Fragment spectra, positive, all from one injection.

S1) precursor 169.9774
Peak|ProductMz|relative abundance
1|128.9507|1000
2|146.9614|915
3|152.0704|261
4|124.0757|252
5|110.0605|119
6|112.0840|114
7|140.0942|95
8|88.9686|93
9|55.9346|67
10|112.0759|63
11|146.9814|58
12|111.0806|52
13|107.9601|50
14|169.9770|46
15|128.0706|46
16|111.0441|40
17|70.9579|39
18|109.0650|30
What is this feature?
Probably not a sample metabolite as such: iron adduct ion, FeC4H6N2O2+. Eluted at 2.6 min.

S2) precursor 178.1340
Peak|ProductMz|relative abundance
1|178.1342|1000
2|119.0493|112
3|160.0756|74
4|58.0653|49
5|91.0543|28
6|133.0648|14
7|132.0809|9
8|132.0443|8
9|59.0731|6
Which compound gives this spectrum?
Tentative composition C10H16N3+. This scan alone may not settle the call. Eluted at 2.6 min.

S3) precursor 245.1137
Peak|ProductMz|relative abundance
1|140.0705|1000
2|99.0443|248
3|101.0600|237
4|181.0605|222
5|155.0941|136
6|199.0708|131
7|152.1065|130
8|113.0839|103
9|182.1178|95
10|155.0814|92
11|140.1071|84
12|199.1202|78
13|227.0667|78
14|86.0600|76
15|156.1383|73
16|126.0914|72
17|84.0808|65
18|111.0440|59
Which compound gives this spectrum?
Tentative composition C10H17N2O5+. Eluted at 2.7 min.
Peak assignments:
  84.0808 = C5H10N+ (C5H7NO5 lost)
  86.0600 = C4H8NO+ (C6H9NO4 lost)
  99.0443 = C5H7O2+ (C5H10N2O3 lost)
  101.0600 = C5H9O2+ (C5H8N2O3 lost)
  111.0440 = C6H7O2+ (C4H10N2O3 lost)
  126.0914 = C7H12NO+ (C3H5NO4 lost)
  140.0705 = C7H10NO2+ (C3H7NO3 lost)
  140.1071 = C8H14NO+ (C2H3NO4 lost)
  152.1065 = C9H14NO+ (CH3NO4 lost)
  155.0814 = C7H11N2O2+ (C3H6O3 lost)
  181.0605 = C8H9N2O3+ (C2H8O2 lost)
  199.0708 = C8H11N2O4+ (C2H6O lost)

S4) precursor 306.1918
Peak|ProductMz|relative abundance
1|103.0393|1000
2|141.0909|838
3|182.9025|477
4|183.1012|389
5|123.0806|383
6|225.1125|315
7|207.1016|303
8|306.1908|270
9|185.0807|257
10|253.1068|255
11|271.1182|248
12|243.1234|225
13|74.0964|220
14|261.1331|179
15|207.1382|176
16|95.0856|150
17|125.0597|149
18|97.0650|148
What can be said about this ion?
Tentative composition C14H28NO6+. Eluted at 2.7 min.
Peak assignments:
  95.0856 = C7H11+
  97.0650 = C6H9O+
  103.0393 = C4H7O3+
  123.0806 = C8H11O+ (C6H17NO5 lost)
  125.0597 = C7H9O2+ (C7H19NO4 lost)
  141.0909 = C8H13O2+ (C6H15NO4 lost)
  207.1016 = C12H15O3+ (C2H13NO3 lost)
  207.1382 = C13H19O2+ (CH9NO4 lost)
  225.1125 = C12H17O4+ (C2H11NO2 lost)
  243.1234 = C12H19O5+ (C2H9NO lost)
  261.1331 = C12H21O6+ (C2H7N lost)
  306.1908 = precursor

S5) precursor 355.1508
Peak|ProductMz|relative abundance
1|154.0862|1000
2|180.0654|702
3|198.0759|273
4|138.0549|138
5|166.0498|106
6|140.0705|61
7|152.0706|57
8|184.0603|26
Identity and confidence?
C16H23N2O7+; most likely C16H22N2O7 as [M+H]+. No structure assigned. This scan alone may not settle the call. Eluted at 2.7 min.
Peak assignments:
  138.0549 = C7H8NO2+
  140.0705 = C7H10NO2+
  152.0706 = C8H10NO2+
  154.0862 = C8H12NO2+
  166.0498 = C8H8NO3+ (C8H15NO4 lost)
  180.0654 = C9H10NO3+ (C7H13NO4 lost)
  198.0759 = C9H12NO4+ (C7H11NO3 lost)

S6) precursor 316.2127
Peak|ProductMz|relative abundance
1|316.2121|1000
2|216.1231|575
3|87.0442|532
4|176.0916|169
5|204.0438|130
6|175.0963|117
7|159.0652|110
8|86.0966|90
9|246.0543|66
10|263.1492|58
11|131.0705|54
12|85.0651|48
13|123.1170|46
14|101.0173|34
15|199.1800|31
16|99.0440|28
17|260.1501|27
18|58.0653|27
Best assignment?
C16H30NO5+; most likely C16H29NO5 as [M+H]+. No structure assigned. Eluted at 2.8 min.
Ranked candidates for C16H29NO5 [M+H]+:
  0.49 COC(=O)CCC(=O)OCCN1C(C)(C)CC(O)CC1(C)C
  0.06 C=C(CC(=O)OC)OOCCN1C(C)(C)CC(O)CC1(C)C
  0.03 COC(=O)CCC(=O)OCCN1C(C)(C)CCC(O)C1(C)C
  0.42 other
Peak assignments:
  58.0653 = C3H8N+
  85.0651 = C5H9O+
  86.0966 = C5H12N+
  87.0442 = C4H7O2+
  99.0440 = C5H7O2+
  123.1170 = C9H15+ (C7H15NO5 lost)
  131.0705 = C6H11O3+ (C10H19NO2 lost)
  159.0652 = C7H11O4+ (C9H19NO lost)
  175.0963 = C8H15O4+ (C8H15NO lost)
  176.0916 = C7H14NO4+ (C9H16O lost)
  216.1231 = C10H18NO4+ (C6H12O lost)
  260.1501 = C12H22NO5+ (C4H8 lost)
  316.2121 = precursor

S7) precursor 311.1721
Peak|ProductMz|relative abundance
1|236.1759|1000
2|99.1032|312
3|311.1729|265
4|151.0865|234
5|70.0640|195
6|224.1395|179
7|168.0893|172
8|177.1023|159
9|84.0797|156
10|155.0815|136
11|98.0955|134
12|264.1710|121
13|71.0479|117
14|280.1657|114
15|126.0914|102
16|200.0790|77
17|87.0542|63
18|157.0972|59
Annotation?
Low-mass fragments fit 157.0972 C7H13N2O2+, 155.0815 C7H11N2O2+, 151.0865 C8H11N2O+, 126.0914 C7H12NO+. Eluted at 2.8 min.

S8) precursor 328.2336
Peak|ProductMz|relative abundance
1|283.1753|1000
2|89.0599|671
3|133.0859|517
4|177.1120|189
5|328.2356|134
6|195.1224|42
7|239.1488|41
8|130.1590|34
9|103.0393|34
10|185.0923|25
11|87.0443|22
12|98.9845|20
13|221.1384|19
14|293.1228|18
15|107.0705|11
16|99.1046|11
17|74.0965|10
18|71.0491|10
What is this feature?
[M+NH4]+ of C14H30O7; best candidate, uncertain: CCOCCOCCOCCOCCOCCOCCO. Eluted at 2.8 min.
Ranked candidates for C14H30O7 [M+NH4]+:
  0.63 CCOCCOCCOCCOCCOCCOCCO
  0.37 other
Peak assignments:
  89.0599 = C4H9O2+
  177.1120 = C8H17O4+ (C6H17NO3 lost)
  195.1224 = C8H19O5+ (C6H15NO2 lost)
  239.1488 = C10H23O6+ (C4H11NO lost)
  283.1753 = C12H27O7+ (C2H7N lost)
  328.2356 = precursor

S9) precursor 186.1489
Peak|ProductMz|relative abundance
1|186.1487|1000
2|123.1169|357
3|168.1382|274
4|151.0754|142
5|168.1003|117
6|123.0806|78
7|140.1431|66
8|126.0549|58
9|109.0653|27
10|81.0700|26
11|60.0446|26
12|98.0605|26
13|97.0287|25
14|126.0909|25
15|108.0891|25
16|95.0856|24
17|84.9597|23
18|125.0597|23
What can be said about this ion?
C10H20NO2+; most likely C10H19NO2 as [M+H]+. No structure assigned. Eluted at 2.9 min.
Peak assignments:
  60.0446 = C2H6NO+ (C8H14O lost)
  81.0700 = C6H9+ (C4H11NO2 lost)
  95.0856 = C7H11+ (C3H9NO2 lost)
  97.0287 = C5H5O2+ (C5H15N lost)
  98.0605 = C5H8NO+ (C5H12O lost)
  109.0653 = C7H9O+ (C3H11NO lost)
  123.0806 = C8H11O+ (C2H9NO lost)
  123.1169 = C9H15+ (CH5NO2 lost)
  126.0909 = C7H12NO+ (C3H8O lost)
  140.1431 = C9H18N+ (CH2O2 lost)
  168.1382 = C10H18NO+ (H2O lost)
  186.1487 = precursor

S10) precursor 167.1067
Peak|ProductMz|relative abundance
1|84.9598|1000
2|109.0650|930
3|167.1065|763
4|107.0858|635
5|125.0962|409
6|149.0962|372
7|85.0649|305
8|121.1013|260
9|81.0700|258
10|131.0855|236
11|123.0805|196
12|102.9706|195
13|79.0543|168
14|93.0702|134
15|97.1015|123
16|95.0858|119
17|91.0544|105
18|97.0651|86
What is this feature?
C10H15O2+; most likely C10H14O2 as [M+H]+. No structure assigned. Eluted at 2.9 min.
Peak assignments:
  79.0543 = C6H7+ (C4H8O2 lost)
  81.0700 = C6H9+ (C4H6O2 lost)
  85.0649 = C5H9O+ (C5H6O lost)
  91.0544 = C7H7+ (C3H8O2 lost)
  93.0702 = C7H9+ (C3H6O2 lost)
  95.0858 = C7H11+ (C3H4O2 lost)
  97.0651 = C6H9O+ (C4H6O lost)
  97.1015 = C7H13+ (C3H2O2 lost)
  107.0858 = C8H11+ (C2H4O2 lost)
  109.0650 = C7H9O+ (C3H6O lost)
  121.1013 = C9H13+ (CH2O2 lost)
  123.0805 = C8H11O+ (C2H4O lost)
  125.0962 = C8H13O+ (C2H2O lost)
  131.0855 = C10H11+ (2 H2O lost)
  149.0962 = C10H13O+ (H2O lost)
  167.1065 = precursor

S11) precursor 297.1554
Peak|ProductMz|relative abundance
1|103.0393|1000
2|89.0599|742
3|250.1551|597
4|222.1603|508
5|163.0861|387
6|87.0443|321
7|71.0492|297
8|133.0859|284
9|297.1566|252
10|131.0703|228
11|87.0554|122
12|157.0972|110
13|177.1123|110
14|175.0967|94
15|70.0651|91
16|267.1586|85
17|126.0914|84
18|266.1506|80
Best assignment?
Probably not a sample metabolite as such: magnesium adduct ion, MgC15H24NO2Na+. Eluted at 2.9 min.

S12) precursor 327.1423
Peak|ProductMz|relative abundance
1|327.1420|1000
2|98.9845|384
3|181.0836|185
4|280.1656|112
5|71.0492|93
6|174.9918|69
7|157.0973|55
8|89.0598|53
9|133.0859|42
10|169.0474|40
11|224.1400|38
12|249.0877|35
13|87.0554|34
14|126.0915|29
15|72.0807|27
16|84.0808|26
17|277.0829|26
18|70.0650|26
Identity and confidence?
C14H24NaO7+; most likely C14H24O7 as [M+Na]+. No structure assigned. Eluted at 2.9 min.
Peak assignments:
  71.0492 = C4H7O+
  89.0598 = C4H9O2+
  169.0474 = C6H10NaO4+ (C8H14O3 lost)
  181.0836 = C8H14NaO3+ (C6H10O4 lost)
  327.1420 = precursor

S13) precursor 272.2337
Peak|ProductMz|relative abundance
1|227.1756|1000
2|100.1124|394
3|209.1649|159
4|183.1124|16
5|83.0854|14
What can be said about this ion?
Tentative formulas, best first: C14H30N3O2+ (score 0.72, explains 94%). The first would be C14H29N3O2 as [M+H]+. If C14H30N3O2+: fragments: 227.1756 C12H23N2O2+, 209.1649 C12H21N2O+, 100.1124 C6H14N+. Neutral losses: C2H7N to 227.1756. Eluted at 3.0 min.

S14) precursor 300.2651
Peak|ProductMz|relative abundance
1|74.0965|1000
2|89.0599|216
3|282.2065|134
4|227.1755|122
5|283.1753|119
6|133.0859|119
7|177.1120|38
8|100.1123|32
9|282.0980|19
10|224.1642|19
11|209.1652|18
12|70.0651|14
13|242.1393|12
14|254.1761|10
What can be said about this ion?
Low-mass fragments fit 89.0599 C4H9O2+, 74.0965 C4H12N+. Eluted at 3.0 min.

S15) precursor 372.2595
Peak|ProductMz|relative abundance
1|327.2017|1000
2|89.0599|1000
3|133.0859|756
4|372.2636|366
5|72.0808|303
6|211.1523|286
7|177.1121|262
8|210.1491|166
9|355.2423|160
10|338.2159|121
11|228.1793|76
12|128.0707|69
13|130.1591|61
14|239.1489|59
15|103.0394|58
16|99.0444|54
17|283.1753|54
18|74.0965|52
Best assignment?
Tentative composition C16H38NO8+. Eluted at 3.0 min.
Peak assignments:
  89.0599 = C4H9O2+
  99.0444 = C5H7O2+
  103.0394 = C4H7O3+
  177.1121 = C8H17O4+ (C8H21NO4 lost)
  239.1489 = C10H23O6+ (C6H15NO2 lost)
  283.1753 = C12H27O7+ (C4H11NO lost)
  327.2017 = C14H31O8+ (C2H7N lost)
  372.2636 = precursor

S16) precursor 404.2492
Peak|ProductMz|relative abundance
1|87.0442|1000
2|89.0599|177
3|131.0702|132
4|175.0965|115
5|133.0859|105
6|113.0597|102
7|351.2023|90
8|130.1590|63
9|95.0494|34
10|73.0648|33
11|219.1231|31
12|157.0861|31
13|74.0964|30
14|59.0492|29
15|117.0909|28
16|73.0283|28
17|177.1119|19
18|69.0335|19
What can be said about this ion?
Tentative composition C16H38NO10+. Another ion of the same compound would help confirm this. Eluted at 3.0 min.
Peak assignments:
  87.0442 = C4H7O2+
  89.0599 = C4H9O2+
  113.0597 = C6H9O2+
  130.1590 = C8H20N+
  131.0702 = C6H11O3+
  175.0965 = C8H15O4+
  351.2023 = C16H31O8+ (2 H2O + NH3 lost)

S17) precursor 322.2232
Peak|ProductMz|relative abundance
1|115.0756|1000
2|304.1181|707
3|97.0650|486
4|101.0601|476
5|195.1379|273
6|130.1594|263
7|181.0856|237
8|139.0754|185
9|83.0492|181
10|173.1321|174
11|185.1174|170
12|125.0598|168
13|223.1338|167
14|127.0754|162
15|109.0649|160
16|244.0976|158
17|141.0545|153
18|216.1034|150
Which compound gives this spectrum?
Tentative composition C15H32NO6+. Eluted at 3.1 min.
Peak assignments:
  83.0492 = C5H7O+
  97.0650 = C6H9O+
  101.0601 = C5H9O2+
  109.0649 = C7H9O+
  115.0756 = C6H11O2+
  125.0598 = C7H9O2+ (C8H23NO4 lost)
  127.0754 = C7H11O2+ (C8H21NO4 lost)
  139.0754 = C8H11O2+ (C7H21NO4 lost)
  141.0545 = C7H9O3+ (C8H23NO3 lost)
  173.1321 = C13H17+ (C2H15NO6 lost)
  195.1379 = C12H19O2+ (C3H13NO4 lost)
  223.1338 = C13H19O3+ (C2H13NO3 lost)

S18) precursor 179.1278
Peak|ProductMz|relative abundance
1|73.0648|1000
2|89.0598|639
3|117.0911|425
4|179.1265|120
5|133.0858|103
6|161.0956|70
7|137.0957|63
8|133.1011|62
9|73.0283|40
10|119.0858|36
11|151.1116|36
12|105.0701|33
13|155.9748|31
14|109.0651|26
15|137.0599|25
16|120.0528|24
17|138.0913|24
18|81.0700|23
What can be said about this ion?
Tentatively 2-[2-(2-Ethoxyethoxy)ethoxy]ethanol, CCOCCOCCOCCO or a related isomer (C8H18O4, [M+H]+). Eluted at 3.1 min.
Ranked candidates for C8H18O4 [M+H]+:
  0.29 2-[2-(2-Ethoxyethoxy)ethoxy]ethanol, CCOCCOCCOCCO
  0.71 other
Peak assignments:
  73.0648 = C4H9O+ (C4H10O3 lost)
  89.0598 = C4H9O2+ (C4H10O2 lost)
  117.0911 = C6H13O2+ (C2H6O2 lost)
  179.1265 = precursor

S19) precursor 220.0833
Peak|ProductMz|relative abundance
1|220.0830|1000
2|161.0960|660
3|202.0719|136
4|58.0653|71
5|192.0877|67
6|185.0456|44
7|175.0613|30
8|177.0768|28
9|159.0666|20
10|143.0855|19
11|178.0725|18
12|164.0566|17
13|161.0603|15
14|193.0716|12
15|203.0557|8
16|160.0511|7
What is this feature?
Ion formula C9H10N5O2+; adduct and structure open. Eluted at 3.1 min.

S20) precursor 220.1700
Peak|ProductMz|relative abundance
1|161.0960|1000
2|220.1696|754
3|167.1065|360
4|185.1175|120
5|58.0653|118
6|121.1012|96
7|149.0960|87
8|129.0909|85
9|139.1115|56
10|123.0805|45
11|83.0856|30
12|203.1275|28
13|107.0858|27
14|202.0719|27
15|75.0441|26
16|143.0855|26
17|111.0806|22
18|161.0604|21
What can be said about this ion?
Tentative composition C14H22NO+. Eluted at 3.1 min.
Peak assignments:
  58.0653 = C3H8N+ (C11H14O lost)
  121.1012 = C9H13+ (C5H9NO lost)
  123.0805 = C8H11O+ (C6H11N lost)
  139.1115 = C9H15O+ (C5H7N lost)
  149.0960 = C10H13O+ (C4H9N lost)
  161.0960 = C11H13O+ (C3H9N lost)
  220.1696 = precursor

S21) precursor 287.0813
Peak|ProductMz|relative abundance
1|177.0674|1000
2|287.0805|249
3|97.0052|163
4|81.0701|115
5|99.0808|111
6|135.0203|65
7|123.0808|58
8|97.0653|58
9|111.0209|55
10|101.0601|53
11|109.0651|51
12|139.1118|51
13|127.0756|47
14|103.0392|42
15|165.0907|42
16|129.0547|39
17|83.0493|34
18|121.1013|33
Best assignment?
Tentatively CCC1(COP(C)(=O)OC)COP(C)(=O)OC1 or a related isomer (C9H20O6P2, [M+H]+). Eluted at 3.2 min.
Ranked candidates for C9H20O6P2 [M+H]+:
  0.38 CCC1(COP(C)(=O)OC)COP(C)(=O)OC1
  0.06 COP1(=O)OC(C)(P(=O)(OC)OC)CC1(C)C
  0.56 other
Peak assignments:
  81.0701 = C6H9+
  97.0052 = CH6O3P+ (C8H15O3P lost)
  97.0653 = C6H9O+ (C3H12O5P2 lost)
  99.0808 = C6H11O+ (C3H10O5P2 lost)
  101.0601 = C5H9O2+ (C4H12O4P2 lost)
  103.0392 = C4H7O3+ (C5H14O3P2 lost)
  109.0651 = C7H9O+ (C2H12O5P2 lost)
  111.0209 = C2H8O3P+ (C7H13O3P lost)
  123.0808 = C8H11O+ (CH10O5P2 lost)
  127.0756 = C7H11O2+ (C2H10O4P2 lost)
  135.0203 = C4H8O3P+ (C5H13O3P lost)
  139.1118 = C9H15O+ (H6O5P2 lost)
  177.0674 = C7H14O3P+ (C2H7O3P lost)
  287.0805 = precursor

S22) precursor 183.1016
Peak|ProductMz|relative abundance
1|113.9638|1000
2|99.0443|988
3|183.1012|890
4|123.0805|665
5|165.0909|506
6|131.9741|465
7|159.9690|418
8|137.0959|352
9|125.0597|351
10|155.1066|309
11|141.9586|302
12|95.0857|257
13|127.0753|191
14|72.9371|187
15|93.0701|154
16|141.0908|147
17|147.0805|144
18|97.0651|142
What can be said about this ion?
C10H15O3+; most likely C10H14O3 as [M+H]+. No structure assigned. Eluted at 3.2 min.
Peak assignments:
  93.0701 = C7H9+ (C3H6O3 lost)
  95.0857 = C7H11+ (C3H4O3 lost)
  97.0651 = C6H9O+ (C4H6O2 lost)
  99.0443 = C5H7O2+ (C5H8O lost)
  123.0805 = C8H11O+ (C2H4O2 lost)
  125.0597 = C7H9O2+ (C3H6O lost)
  127.0753 = C7H11O2+ (C3H4O lost)
  137.0959 = C9H13O+ (CH2O2 lost)
  141.0908 = C8H13O2+ (C2H2O lost)
  147.0805 = C10H11O+ (2 H2O lost)
  155.1066 = C9H15O2+ (CO lost)
  165.0909 = C10H13O2+ (H2O lost)
  183.1012 = precursor

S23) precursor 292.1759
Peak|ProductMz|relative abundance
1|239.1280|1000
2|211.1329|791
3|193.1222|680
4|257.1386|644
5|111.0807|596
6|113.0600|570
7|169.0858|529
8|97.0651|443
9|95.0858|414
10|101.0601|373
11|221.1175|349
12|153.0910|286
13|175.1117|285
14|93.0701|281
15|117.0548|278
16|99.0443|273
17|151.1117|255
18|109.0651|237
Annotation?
C13H26NO6+; most likely C13H22O6 as [M+NH4]+. No structure assigned. Eluted at 3.2 min.
Peak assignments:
  93.0701 = C7H9+ (C6H17NO6 lost)
  95.0858 = C7H11+ (C6H15NO6 lost)
  97.0651 = C6H9O+ (C7H17NO5 lost)
  99.0443 = C5H7O2+ (C8H19NO4 lost)
  101.0601 = C5H9O2+ (C8H17NO4 lost)
  109.0651 = C7H9O+ (C6H17NO5 lost)
  111.0807 = C7H11O+ (C6H15NO5 lost)
  113.0600 = C6H9O2+ (C7H17NO4 lost)
  117.0548 = C5H9O3+ (C8H17NO3 lost)
  151.1117 = C10H15O+ (C3H11NO5 lost)
  153.0910 = C9H13O2+ (C4H13NO4 lost)
  175.1117 = C12H15O+ (CH11NO5 lost)
  193.1222 = C12H17O2+ (CH9NO4 lost)
  211.1329 = C12H19O3+ (CH7NO3 lost)
  221.1175 = C13H17O3+ (H9NO3 lost)
  239.1280 = C13H19O4+ (2 H2O + NH3 lost)
  257.1386 = C13H21O5+ (H2O + NH3 lost)

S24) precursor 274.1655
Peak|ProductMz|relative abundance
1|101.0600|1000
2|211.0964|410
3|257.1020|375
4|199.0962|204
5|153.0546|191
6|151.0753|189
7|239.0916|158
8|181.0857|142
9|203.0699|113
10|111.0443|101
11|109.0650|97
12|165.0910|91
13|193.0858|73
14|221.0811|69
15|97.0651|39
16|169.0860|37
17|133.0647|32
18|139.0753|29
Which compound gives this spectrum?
Tentative composition C13H24NO5+. Eluted at 3.2 min.
Peak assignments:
  101.0600 = C5H9O2+ (C8H15NO3 lost)
  109.0650 = C7H9O+ (C6H15NO4 lost)
  111.0443 = C6H7O2+ (C7H17NO3 lost)
  165.0910 = C10H13O2+ (C3H11NO3 lost)
  181.0857 = C10H13O3+ (C3H11NO2 lost)
  193.0858 = C11H13O3+ (C2H11NO2 lost)
  199.0962 = C10H15O4+ (C3H9NO lost)
  211.0964 = C11H15O4+ (C2H9NO lost)

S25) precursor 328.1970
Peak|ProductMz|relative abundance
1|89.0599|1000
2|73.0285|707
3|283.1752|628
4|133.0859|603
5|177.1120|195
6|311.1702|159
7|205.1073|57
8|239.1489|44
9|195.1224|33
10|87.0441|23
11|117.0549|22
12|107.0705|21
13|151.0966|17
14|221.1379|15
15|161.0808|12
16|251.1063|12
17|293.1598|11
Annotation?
[M+NH4]+ of C13H26O8, probably O=COCCOCCOCCOCCOCCOCCO. Eluted at 3.3 min.
Ranked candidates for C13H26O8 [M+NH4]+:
  0.75 O=COCCOCCOCCOCCOCCOCCO
  0.25 other
Peak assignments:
  73.0285 = C3H5O2+
  89.0599 = C4H9O2+
  177.1120 = C8H17O4+ (C5H13NO4 lost)
  239.1489 = C10H23O6+ (C3H7NO2 lost)
  283.1752 = C12H27O7+ (CH3NO lost)
  311.1702 = C13H27O8+ (NH3 lost)

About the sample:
Organism listed for the study: Cyanobacteria
Mass spectrometer: Q Exactive
Preparation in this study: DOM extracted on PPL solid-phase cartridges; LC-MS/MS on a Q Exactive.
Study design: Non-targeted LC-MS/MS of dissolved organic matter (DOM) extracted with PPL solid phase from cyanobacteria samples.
Extract: PPL solid phase extraction
Material: dissolved organic matter PPL extract
Title: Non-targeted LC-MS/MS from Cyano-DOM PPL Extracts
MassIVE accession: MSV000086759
